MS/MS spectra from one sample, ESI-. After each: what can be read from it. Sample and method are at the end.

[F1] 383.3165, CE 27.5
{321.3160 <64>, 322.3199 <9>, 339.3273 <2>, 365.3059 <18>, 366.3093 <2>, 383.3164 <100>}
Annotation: Ion C23H43O4-, likely [M-H]- of C23H44O4; structure open. Class: Fatty Acyls.
Ranked candidates for C23H44O4 [M-H]-: Tricosanedioic acid, O=C(O)CCCCCCCCCCCCCCCCCCCCCC(=O)O (10%); other (90%)
Peaks: 321.3160 = C22H41O- (loss of CH2O3); 365.3059 = C23H41O3- (loss of H2O); 383.3164 = C23H43O4- precursor

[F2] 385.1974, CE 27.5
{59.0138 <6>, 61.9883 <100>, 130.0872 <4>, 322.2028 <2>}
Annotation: Ion formula probably C18H29N2O7-.
Peaks: 59.0138 = C2H3O2-; 130.0872 = C6H12NO2-

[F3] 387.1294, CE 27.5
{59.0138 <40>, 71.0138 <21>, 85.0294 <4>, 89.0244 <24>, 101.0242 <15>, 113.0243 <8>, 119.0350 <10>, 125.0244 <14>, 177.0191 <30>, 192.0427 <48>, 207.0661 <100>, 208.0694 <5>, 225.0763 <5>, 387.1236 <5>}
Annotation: Tentatively COc1cc(C(=O)CCOC2OC(CO)C(O)C(O)C2O)cc(OC)c1O or a related isomer (C17H24O10, [M-H]-).
Ranked candidates for C17H24O10 [M-H]-: COc1cc(C(=O)CCOC2OC(CO)C(O)C(O)C2O)cc(OC)c1O (20%); other (80%)
Peaks: 59.0138 = C2H3O2-; 71.0138 = C3H3O2-; 85.0294 = C4H5O2-; 89.0244 = C3H5O3-; 101.0242 = C4H5O3-; 113.0243 = C5H5O3-; 119.0350 = C4H7O4-; 125.0244 = C6H5O3-; 177.0191 = C9H5O4-; 192.0427 = C10H8O4-•; 207.0661 = C11H11O4-

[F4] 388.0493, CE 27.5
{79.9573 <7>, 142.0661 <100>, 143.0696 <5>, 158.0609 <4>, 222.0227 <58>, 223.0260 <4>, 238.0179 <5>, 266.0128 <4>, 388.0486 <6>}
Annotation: Tentative formulas, best first: C18H14NO7S- (score 0.84, explains 93%). Top candidate: [M-H]- of C18H15NO7S. Assuming C18H14NO7S-: assigned ions: 238.0179 C10H8NO4S-, 222.0227 C10H8NO3S-, 142.0661 C10H8N-.

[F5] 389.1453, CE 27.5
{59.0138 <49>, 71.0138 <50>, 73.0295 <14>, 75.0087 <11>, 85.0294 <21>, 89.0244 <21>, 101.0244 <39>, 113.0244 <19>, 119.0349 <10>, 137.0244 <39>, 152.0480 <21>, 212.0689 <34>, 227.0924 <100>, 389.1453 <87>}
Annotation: Tentatively COc1cc(CC(O)COC2OC(CO)C(O)C(O)C2O)cc(OC)c1O or a related isomer (C17H26O10, [M-H]-).
Ranked candidates for C17H26O10 [M-H]-: COc1cc(CC(O)COC2OC(CO)C(O)C(O)C2O)cc(OC)c1O (22%); Todatriol glucoside, COc1cc(CC(O)COC2OC(CO)C(O)C(O)C2O)cc(O)c1OC (7%); other (71%)
Peaks: 59.0138 = C2H3O2-; 71.0138 = C3H3O2-; 73.0295 = C3H5O2-; 75.0087 = C2H3O3-; 85.0294 = C4H5O2-; 89.0244 = C3H5O3-; 101.0244 = C4H5O3-; 113.0244 = C5H5O3-; 119.0349 = C4H7O4-; 137.0244 = C7H5O3-; 152.0480 = C8H8O3-•; 212.0689 = C10H12O5-•; 227.0924 = C11H15O5-; 389.1453 = C17H25O10- precursor

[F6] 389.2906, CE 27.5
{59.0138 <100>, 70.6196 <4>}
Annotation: The ion is C21H41O6-.
Peaks: 59.0138 = C2H3O2-

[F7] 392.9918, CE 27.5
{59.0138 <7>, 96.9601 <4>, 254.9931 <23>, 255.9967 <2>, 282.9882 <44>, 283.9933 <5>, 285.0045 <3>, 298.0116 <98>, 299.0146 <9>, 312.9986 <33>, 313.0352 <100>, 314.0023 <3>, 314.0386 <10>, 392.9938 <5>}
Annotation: Ion C16H9O10S-, likely [M-H]- of C16H10O10S; structure open.
Peaks: 313.0352 = C16H9O7- (loss of SO3); 392.9938 = C16H9O10S- precursor

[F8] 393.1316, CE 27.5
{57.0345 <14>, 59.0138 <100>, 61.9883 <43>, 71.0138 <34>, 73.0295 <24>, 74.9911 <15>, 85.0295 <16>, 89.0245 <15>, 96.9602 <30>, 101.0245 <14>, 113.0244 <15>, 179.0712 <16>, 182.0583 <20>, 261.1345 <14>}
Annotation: Small ions: 113.0244 C5H5O3-, 101.0245 C4H5O3-, 89.0245 C3H5O3-, 85.0295 C4H5O2-, 73.0295 C3H5O2-, 71.0138 C3H3O2-, 59.0138 C2H3O2-, 57.0345 C3H5O-. Commonly read as 113.0244 (hexuronic acid or hexose fragment), 89.0245 (lactate), though other structures fit.

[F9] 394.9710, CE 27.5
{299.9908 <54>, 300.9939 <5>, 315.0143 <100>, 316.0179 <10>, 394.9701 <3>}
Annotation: Tentatively COc1c(O)cc2c(=O)oc3c(O)c(OS(=O)(=O)O)cc4c(=O)oc1c2c34 or a related isomer (C15H8O11S, [M-H]-). Class: Tannins.
Ranked candidates for C15H8O11S [M-H]-: COc1c(O)cc2c(=O)oc3c(O)c(OS(=O)(=O)O)cc4c(=O)oc1c2c34 (4%); COc1cc(=O)c2oc(O)c3c(O)cc(=O)c4oc(OS(=O)(=O)O)c1c2c34 (4%); COc1cc2c(=O)oc3c(O)c(OS(=O)(=O)O)cc4c(=O)oc(c1O)c2c34 (in silico) (4%); other (88%)

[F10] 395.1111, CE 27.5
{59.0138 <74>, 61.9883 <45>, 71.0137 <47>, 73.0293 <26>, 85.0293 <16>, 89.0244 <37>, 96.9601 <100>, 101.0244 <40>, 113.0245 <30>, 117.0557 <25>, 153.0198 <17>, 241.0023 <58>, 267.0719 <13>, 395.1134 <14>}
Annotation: Tentative formulas, best first: C18H23N2O4S2- (score 0.22, explains 86%). Small ions: 117.0557 C5H9O3-, 113.0245 C5H5O3-, 101.0244 C4H5O3-, 89.0244 C3H5O3-, 85.0293 C4H5O2-, 73.0293 C3H5O2-, 71.0137 C3H3O2-, 59.0138 C2H3O2-. Commonly read as 113.0245 (hexuronic acid or hexose fragment), 89.0244 (lactate), though other structures fit.

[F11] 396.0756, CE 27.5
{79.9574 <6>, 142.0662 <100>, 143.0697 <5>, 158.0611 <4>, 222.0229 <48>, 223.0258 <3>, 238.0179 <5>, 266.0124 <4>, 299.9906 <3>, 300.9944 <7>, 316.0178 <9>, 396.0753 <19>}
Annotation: Tentative formulas, best first: C19H15N3O5P- (score 0.11, explains 82%). Small ions: 142.0662 C10H8N-.

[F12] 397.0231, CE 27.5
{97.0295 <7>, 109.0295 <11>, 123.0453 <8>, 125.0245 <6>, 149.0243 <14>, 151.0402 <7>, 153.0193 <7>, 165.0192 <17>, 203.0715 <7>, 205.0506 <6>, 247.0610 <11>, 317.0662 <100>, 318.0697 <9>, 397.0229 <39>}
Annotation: Ion C16H13O10S-, likely [M-H]- of C16H14O10S; structure open.
Peaks: 97.0295 = C5H5O2-; 109.0295 = C6H5O2-; 123.0453 = C7H7O2-; 125.0245 = C6H5O3-; 149.0243 = C8H5O3-; 151.0402 = C8H7O3-; 153.0193 = C7H5O4-; 165.0192 = C8H5O4-; 203.0715 = C12H11O3-; 205.0506 = C11H9O4-; 247.0610 = C13H11O5-; 317.0662 = C16H13O7- (loss of SO3); 397.0229 = C16H13O10S- precursor

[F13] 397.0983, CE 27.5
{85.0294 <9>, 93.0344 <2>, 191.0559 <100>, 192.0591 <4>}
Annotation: Tentative formulas, best first: C14H21O13- (score 0.89, explains 100%). Assuming C14H21O13-: main product ions: 191.0559 C7H11O6-, 85.0294 C4H5O2-.

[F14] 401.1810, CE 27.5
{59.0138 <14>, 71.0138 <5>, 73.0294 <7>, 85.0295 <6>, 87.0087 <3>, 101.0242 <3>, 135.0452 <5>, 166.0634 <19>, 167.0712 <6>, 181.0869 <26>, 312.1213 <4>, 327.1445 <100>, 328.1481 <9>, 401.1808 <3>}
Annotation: Ion formula probably C19H29O9-.
Peaks: 59.0138 = C2H3O2-; 71.0138 = C3H3O2-; 73.0294 = C3H5O2-; 85.0295 = C4H5O2-; 135.0452 = C8H7O2-; 166.0634 = C9H10O3-•; 167.0712 = C9H11O3-; 181.0869 = C10H13O3-; 327.1445 = C16H23O7- (loss of C3H6O2); 401.1808 = C19H29O9- precursor

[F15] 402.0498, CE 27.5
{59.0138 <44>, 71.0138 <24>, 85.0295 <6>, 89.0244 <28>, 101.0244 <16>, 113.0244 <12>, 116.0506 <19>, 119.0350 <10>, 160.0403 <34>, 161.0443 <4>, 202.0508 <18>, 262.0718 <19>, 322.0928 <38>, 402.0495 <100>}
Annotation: Tentative formulas, best first: C15H16NO10S- (score 0.61, explains 88%). Top candidate: [M-H]- of C15H17NO10S. Assuming C15H16NO10S-: assigned ions: 322.0928 C15H16NO7-, 262.0718 C13H12NO5-, 202.0508 C11H8NO3-, 160.0403 C9H6NO2-, 119.0350 C4H7O4-, 116.0506 C8H6N-, 113.0244 C5H5O3-, 101.0244 C4H5O3-, 89.0244 C3H5O3-, 85.0295 C4H5O2-, 71.0138 C3H3O2-, 59.0138 C2H3O2-. Precursor loses SO3 to 322.0928.

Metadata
Organism listed for the study: Camellia sinensis
Acquired on: Q Exactive
Dataset: Reference metabolome of Camellia sinensis, several tissues, redundant spectra removed
